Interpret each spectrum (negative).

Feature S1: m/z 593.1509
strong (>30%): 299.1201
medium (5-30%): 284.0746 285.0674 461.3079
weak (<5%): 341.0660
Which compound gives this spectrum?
Ion formula probably C27H29O15-. A better scan would help confirm this. Some main peaks are unassigned, so the spectrum may be mixed. Eluted at 46.0 min. CE 35.

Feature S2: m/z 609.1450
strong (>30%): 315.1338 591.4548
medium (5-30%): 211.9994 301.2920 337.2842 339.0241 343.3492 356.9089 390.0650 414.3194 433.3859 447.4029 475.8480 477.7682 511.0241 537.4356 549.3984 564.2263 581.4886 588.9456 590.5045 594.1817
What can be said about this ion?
Ion formula probably C27H29O16-. This ion alone may not settle the call. Some main peaks are unassigned, so the spectrum may be mixed. Eluted at 45.8 min. CE 35.

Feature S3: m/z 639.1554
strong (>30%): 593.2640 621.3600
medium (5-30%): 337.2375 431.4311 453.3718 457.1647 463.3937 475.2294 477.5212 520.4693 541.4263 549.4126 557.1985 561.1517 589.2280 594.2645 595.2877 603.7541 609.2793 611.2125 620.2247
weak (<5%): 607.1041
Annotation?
Ion formula probably C28H31O17-. Some main peaks are unassigned, so the spectrum may be mixed. Eluted at 46.0 min. CE 35.

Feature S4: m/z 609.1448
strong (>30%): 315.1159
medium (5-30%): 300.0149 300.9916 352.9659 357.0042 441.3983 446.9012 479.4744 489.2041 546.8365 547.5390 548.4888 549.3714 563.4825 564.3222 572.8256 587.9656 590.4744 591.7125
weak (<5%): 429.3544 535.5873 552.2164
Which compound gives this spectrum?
Ion formula C27H29O16-; adduct and structure open. This ion alone may not settle the call. Some main peaks are unassigned, so the spectrum may be mixed. Eluted at 45.9 min. CE 35.

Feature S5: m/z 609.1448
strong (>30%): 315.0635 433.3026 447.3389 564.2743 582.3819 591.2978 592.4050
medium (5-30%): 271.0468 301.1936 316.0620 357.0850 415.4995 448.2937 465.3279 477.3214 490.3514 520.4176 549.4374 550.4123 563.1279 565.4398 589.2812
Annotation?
Ion formula probably C27H29O16-. Some main peaks are unassigned, so the spectrum may be mixed. Eluted at 46.0 min. CE 35.

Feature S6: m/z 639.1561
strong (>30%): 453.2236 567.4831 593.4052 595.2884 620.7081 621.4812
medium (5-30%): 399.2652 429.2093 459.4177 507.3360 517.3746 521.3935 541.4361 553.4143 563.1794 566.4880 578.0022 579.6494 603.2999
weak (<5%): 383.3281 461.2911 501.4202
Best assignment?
Ion formula probably C28H31O17-. Some main peaks are unassigned, so the spectrum may be mixed. Eluted at 46.0 min. CE 35.

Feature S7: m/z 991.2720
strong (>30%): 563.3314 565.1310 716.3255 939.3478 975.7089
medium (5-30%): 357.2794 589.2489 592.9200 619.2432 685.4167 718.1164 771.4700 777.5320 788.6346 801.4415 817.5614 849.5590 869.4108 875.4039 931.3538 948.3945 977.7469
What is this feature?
Ion formula probably C45H51O25-. A better scan would help confirm this. Some main peaks are unassigned, so the spectrum may be mixed. Eluted at 45.8 min. CE 35.

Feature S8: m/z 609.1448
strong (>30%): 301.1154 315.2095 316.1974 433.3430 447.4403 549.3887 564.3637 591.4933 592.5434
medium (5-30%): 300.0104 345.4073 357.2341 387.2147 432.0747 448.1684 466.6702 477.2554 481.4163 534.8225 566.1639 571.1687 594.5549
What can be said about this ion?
Ion formula probably C27H29O16-. This ion alone may not settle the call. Some main peaks are unassigned, so the spectrum may be mixed. Eluted at 45.9 min. CE 35.

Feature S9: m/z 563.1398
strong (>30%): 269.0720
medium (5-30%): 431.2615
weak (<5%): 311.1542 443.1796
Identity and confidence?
Ion formula probably C26H27O14-. A better scan would help confirm this. Some main peaks are unassigned, so the spectrum may be mixed. Eluted at 45.9 min. CE 35.

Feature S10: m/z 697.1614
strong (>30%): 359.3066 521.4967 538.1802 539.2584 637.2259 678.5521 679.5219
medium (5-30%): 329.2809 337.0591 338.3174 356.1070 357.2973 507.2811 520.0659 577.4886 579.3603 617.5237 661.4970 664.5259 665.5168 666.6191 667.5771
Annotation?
Ion formula probably C30H33O19-. Some main peaks are unassigned, so the spectrum may be mixed. Eluted at 45.8 min. CE 35.

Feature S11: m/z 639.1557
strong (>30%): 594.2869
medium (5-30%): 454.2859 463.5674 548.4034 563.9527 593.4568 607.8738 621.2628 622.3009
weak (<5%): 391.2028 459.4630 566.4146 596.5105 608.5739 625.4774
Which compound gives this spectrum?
Ion formula probably C28H31O17-. A better scan would help confirm this. Some main peaks are unassigned, so the spectrum may be mixed. Eluted at 46.0 min. CE 35.

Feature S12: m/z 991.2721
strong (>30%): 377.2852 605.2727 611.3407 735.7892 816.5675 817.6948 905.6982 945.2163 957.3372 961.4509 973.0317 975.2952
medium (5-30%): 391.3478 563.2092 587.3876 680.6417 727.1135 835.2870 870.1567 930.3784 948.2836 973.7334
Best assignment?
C45H51O25-; most likely C43H48O23 as [M+CH3COO]-. No structure assigned. Some main peaks are unassigned, so the spectrum may be mixed. Eluted at 45.8 min. CE 35.

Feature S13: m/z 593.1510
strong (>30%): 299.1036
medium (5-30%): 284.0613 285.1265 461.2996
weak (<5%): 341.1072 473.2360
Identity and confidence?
Ion formula probably C27H29O15-. A better scan would help confirm this. Some main peaks are unassigned, so the spectrum may be mixed. Eluted at 46.0 min. CE 35.

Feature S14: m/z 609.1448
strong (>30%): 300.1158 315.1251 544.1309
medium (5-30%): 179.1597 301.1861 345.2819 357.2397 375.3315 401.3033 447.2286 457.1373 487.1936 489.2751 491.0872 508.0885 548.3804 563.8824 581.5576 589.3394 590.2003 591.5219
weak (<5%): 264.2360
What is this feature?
Ion formula probably C27H29O16-. This ion alone may not settle the call. Eluted at 45.9 min. CE 35.

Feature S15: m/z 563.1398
strong (>30%): 269.0811 [C16H13O4-] 270.0601 271.1393
medium (5-30%): 431.1813 432.2162 433.2119
weak (<5%): 311.0880 312.0692 444.1699
What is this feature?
Ion formula probably C26H27O14-. This ion alone may not settle the call. Estimated probability 0.78. Eluted at 45.8 min. CE 35.

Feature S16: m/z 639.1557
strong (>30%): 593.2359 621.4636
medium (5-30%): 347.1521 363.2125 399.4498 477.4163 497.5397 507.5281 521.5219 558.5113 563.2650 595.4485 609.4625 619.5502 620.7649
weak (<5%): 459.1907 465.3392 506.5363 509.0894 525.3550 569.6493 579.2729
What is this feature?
Ion formula probably C28H31O17-. Some main peaks are unassigned, so the spectrum may be mixed. Eluted at 46.0 min. CE 35.

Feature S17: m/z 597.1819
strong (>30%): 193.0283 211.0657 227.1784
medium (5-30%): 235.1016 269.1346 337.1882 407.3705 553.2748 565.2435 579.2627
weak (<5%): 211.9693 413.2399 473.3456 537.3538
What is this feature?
Ion formula probably C27H33O15-. A better scan would help confirm this. Eluted at 45.9 min. CE 35.

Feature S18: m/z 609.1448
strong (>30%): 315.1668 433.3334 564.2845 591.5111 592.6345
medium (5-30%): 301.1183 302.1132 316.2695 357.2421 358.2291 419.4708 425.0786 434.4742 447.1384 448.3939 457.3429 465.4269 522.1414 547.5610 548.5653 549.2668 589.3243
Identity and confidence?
Ion formula probably C27H29O16-. Some main peaks are unassigned, so the spectrum may be mixed. Eluted at 45.9 min. CE 35.

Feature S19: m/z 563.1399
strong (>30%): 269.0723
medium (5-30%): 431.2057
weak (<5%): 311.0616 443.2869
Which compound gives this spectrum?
Ion formula probably C26H27O14-. This ion alone may not settle the call. Some main peaks are unassigned, so the spectrum may be mixed. Eluted at 45.9 min. CE 35.

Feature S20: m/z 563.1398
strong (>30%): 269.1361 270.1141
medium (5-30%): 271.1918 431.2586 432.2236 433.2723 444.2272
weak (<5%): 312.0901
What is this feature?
Ion formula probably C26H27O14-. A better scan would help confirm this. Some main peaks are unassigned, so the spectrum may be mixed. Eluted at 45.8 min. CE 35.

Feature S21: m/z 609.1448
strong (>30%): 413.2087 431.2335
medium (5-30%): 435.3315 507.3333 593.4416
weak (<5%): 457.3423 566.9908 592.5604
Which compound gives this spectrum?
Ion formula probably C27H29O16-. This ion alone may not settle the call. Some main peaks are unassigned, so the spectrum may be mixed. Eluted at 45.7 min. CE 35.

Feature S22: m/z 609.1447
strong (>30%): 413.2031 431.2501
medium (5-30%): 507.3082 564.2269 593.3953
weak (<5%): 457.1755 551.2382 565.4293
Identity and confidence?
Ion formula probably C27H29O16-. This ion alone may not settle the call. Some main peaks are unassigned, so the spectrum may be mixed. Eluted at 45.7 min. CE 35.

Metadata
Listed for the study as a whole: Petroselinum crispum, blank sample
Acquired on: LTQ-FT (Thermo Fisher Scientific)
Sample metadata: organism: Petroselinum crispum; cultivar: Paramount; treatment: cultivation shelf grown, 15N labeled
Project: LC-MS analysis of parsley
